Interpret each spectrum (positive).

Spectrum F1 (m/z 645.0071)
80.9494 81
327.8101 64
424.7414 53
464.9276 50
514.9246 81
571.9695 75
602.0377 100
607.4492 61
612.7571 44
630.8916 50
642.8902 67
Reads as inorganic or metal-containing ion. Estimated probability 0.65. Retention 1.2 min.

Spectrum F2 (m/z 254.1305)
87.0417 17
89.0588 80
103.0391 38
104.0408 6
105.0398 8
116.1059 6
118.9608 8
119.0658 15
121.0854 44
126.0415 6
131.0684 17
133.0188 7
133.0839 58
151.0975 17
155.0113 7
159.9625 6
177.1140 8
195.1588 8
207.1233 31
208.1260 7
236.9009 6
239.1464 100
No formula scored well. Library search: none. Retention 1.9 min.

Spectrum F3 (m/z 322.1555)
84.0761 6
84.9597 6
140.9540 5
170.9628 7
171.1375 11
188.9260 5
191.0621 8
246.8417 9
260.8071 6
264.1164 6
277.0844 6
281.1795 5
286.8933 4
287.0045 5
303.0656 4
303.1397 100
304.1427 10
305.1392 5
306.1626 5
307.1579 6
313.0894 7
Ion formula probably C19H20N3O2+. This scan alone may not settle the call. Retention 2.0 min.

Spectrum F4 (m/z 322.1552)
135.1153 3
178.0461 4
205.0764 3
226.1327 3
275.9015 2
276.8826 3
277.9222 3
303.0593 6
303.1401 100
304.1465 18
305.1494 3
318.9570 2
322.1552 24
Ion formula probably C19H20N3O2+. This scan alone may not settle the call. Retention 2.1 min.

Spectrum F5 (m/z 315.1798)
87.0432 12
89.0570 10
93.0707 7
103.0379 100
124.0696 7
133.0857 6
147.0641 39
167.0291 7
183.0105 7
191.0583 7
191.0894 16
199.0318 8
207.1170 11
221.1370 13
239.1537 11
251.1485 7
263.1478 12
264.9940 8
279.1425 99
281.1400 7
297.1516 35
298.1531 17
Small ions: 103.0379 C4H7O3+, 87.0432 C4H7O2+. No formula scored well. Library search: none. Retention 2.2 min.

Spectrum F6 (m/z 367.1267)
82.0367 9
115.0735 7
145.0156 19
146.0247 15
147.1787 6
179.0166 8
181.0349 10
185.0458 8
233.0707 24 C15H9N2O+
250.1493 10
251.0799 5 C15H11N2O2+
257.0382 8
277.1031 28
278.1086 12
279.1065 6
287.1967 12
298.0008 11
301.1067 11 C17H17O5+ loss of C3H2N2
321.1224 100 C19H17N2O3+ loss of CH2O2
322.1260 25
327.8782 6
361.6646 6
Ion formula probably C20H19N2O5+. This scan alone may not settle the call. Estimated probability 0.79. Retention 2.2 min.

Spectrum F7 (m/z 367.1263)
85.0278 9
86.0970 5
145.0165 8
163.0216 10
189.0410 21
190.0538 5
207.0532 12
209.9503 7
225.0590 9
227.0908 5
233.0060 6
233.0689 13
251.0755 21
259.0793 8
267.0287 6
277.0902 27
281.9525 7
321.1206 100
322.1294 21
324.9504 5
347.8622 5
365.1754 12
Ion formula probably C20H19N2O5+. This scan alone may not settle the call. Retention 2.2 min.

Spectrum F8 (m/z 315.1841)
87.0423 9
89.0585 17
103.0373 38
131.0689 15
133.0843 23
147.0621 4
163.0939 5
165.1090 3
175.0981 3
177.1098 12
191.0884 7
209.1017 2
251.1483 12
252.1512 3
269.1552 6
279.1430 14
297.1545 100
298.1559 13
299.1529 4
Reads as magnesium adduct ion (MgC15H31O3S+). Estimated probability 0.50. Retention 2.2 min.

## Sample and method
Source: Homo sapiens
Mass spectrometer: maXis impact HD
Material: stool (fecal swab)
Extract: 90% ethanol-water
Method: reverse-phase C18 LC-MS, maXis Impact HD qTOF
Dataset: American Gut Phase 1 - Metabolomics
Tags: human, stool, fecal, metabolome
